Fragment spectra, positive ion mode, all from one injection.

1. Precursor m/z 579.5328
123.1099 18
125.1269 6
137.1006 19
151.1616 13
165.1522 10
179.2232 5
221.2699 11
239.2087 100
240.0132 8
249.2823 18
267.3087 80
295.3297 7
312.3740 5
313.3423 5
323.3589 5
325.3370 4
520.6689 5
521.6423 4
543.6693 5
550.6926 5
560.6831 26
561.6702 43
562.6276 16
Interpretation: Ion formula C37H71O4+; adduct and structure open. A better scan would help confirm this. Observed at 3771 s.

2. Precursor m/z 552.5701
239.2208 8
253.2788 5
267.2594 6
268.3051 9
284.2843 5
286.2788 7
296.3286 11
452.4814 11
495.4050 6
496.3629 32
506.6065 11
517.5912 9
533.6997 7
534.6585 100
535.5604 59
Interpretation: Ion formula C36H74NO2+; adduct and structure open. A better scan would help confirm this. Observed at 3723 s.

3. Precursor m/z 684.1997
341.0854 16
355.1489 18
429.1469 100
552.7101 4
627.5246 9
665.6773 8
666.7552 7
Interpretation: Reads as siloxane background ion. A better scan would help confirm this. Observed at 3691 s.

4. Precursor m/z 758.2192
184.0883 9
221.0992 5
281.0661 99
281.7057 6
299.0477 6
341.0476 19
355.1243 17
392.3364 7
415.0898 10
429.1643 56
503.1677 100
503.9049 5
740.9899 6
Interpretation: Reads as siloxane background ion. A better scan would help confirm this. Observed at 3762 s.

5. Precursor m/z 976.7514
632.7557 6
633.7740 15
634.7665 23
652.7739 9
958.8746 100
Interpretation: Ion formula C54H104NO13+; adduct and structure open. What was isolated is the M+2 isotope of that ion. Observed at 3722 s.

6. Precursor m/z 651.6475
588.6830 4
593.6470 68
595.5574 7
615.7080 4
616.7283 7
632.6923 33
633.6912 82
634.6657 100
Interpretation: Reads as inorganic or metal-containing ion. Observed at 3753 s.

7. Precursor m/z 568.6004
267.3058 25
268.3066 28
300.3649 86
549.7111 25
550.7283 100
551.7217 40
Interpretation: Ion formula C37H78NO2+; adduct and structure open. A better scan would help confirm this. Observed at 3713 s.

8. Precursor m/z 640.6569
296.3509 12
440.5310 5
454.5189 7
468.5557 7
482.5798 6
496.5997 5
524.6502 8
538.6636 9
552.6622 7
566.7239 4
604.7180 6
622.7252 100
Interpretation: Reads as inorganic or metal-containing ion. Observed at 3750 s.

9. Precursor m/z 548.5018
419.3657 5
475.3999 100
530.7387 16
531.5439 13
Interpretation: Ion formula probably C35H66NO3+. A better scan would help confirm this. Observed at 3705 s.

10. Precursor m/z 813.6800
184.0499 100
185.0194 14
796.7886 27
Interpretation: Probably SM 42:2;O2, C47H93N2O6P, as [M+H]+. A better scan would help confirm this. Observed at 3695 s.

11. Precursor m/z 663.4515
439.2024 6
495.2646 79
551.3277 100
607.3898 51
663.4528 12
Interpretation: [M+H]+ of C42H63O4P; probably Tris(2,4-di-tert-butylphenyl)phosphate, CC(C)(C)c1ccc(OP(=O)(Oc2ccc(C(C)(C)C)cc2C(C)(C)C)Oc2ccc(C(C)(C)C)cc2C(C)(C)C)c(C(C)(C)C)c1 or a near isomer. Observed at 3741 s.
Peak formulas, by exact mass: m/z 663.4528 C42H64O4P+ (precursor) | m/z 607.3898 C38H56O4P+ | m/z 551.3277 C34H48O4P+ | m/z 495.2646 C30H40O4P+ | m/z 439.2024 C26H32O4P+
Chance of each structure for C42H63O4P [M+H]+: Tris(2,4-di-tert-butylphenyl)phosphate, CC(C)(C)c1ccc(OP(=O)(Oc2ccc(C(C)(C)C)cc2C(C)(C)C)Oc2ccc(C(C)(C)C)cc2C(C)(C)C)c(C(C)(C)C)c1 40% | tris(3,5-ditert-butylphenyl) phosphate, CC(C)(C)c1cc(OP(=O)(Oc2cc(C(C)(C)C)cc(C(C)(C)C)c2)Oc2cc(C(C)(C)C)cc(C(C)(C)C)c2)cc(C(C)(C)C)c1 4% | other 56%

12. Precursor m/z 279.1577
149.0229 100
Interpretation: Tentatively Dibutyl phthalate, CCCCOC(=O)c1ccccc1C(=O)OCCCC or a related isomer (C16H22O4, [M+H]+). Class: Benzene and substituted derivatives. Observed at 3714 s.
Peak formulas, by exact mass: m/z 149.0229 C8H5O3+
Chance of each structure for C16H22O4 [M+H]+: Dibutyl phthalate, CCCCOC(=O)c1ccccc1C(=O)OCCCC 52% | Diisobutyl phthalate, CC(C)COC(=O)c1ccccc1C(=O)OCC(C)C 7% | MEHP, CCCCC(CC)COC(=O)c1ccccc1C(=O)O 5% | other 36%

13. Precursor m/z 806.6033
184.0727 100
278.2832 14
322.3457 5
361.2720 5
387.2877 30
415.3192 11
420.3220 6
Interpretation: Ion formula probably C47H85NO7P+. Observed at 3692 s.
Peak formulas, by exact mass: m/z 420.3220 C22H47NO4P+ | m/z 415.3192 C27H43O3+ | m/z 387.2877 C25H39O3+ | m/z 361.2720 C23H37O3+ | m/z 322.3457 C22H44N+ | m/z 278.2832 C19H36N+ | m/z 184.0727 C5H15NO4P+

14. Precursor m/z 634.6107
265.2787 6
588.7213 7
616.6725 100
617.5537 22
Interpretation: Ion formula C41H80NO3+; adduct and structure open. A better scan would help confirm this. Much of the strong signal is not assigned to this ion. Observed at 3747 s.

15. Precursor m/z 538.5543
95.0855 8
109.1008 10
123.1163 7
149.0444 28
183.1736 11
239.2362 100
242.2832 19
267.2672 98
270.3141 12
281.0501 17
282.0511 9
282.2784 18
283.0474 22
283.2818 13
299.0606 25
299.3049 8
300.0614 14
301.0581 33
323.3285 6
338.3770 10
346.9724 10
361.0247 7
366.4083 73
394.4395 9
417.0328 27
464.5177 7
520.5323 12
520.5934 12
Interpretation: Fragments with one fitting formula: 123.1163 C9H15+, 109.1008 C8H13+, 95.0855 C7H11+. Observed at 3682 s.

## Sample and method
Source: Homo sapiens
Acquired on: LTQ Orbitrap Velos
Run details: treatment: mock infection (control); time: 24 h; material: primary lung fibroblasts; method: lipidomics LC-MS/MS, HSST3 column, positive mode
Title: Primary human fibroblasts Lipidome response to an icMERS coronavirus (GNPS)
